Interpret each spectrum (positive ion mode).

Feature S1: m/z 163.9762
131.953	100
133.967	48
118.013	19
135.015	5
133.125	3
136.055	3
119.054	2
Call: Likely inorganic or metal-containing ion. This scan alone may not settle the call. RT = 1014 s

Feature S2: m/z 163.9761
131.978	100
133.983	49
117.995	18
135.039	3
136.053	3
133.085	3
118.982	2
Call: Likely inorganic or metal-containing ion. This scan alone may not settle the call. RT = 1016 s

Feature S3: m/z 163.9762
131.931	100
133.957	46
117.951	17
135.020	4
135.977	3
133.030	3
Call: Likely inorganic or metal-containing ion. This scan alone may not settle the call. RT = 1020 s

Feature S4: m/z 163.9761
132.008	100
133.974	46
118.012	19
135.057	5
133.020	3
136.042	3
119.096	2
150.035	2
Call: Likely inorganic or metal-containing ion. This scan alone may not settle the call. RT = 1013 s

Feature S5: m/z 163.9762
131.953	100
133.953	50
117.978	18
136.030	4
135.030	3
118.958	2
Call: Likely inorganic or metal-containing ion. This scan alone may not settle the call. RT = 1018 s

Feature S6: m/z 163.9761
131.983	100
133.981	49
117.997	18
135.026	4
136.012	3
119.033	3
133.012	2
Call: Likely inorganic or metal-containing ion. This scan alone may not settle the call. RT = 1015 s

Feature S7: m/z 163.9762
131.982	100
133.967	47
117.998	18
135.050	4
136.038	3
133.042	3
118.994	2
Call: Likely inorganic or metal-containing ion. This scan alone may not settle the call. RT = 1016 s

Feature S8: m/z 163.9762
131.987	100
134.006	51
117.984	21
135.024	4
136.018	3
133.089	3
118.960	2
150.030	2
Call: Likely nickel adduct ion: NiC7H6O+. This scan alone may not settle the call. RT = 1020 s

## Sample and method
Acquired on: LTQ Orbitrap Velos (Thermo Scientific)
Sample: run type: pooled QC
Study: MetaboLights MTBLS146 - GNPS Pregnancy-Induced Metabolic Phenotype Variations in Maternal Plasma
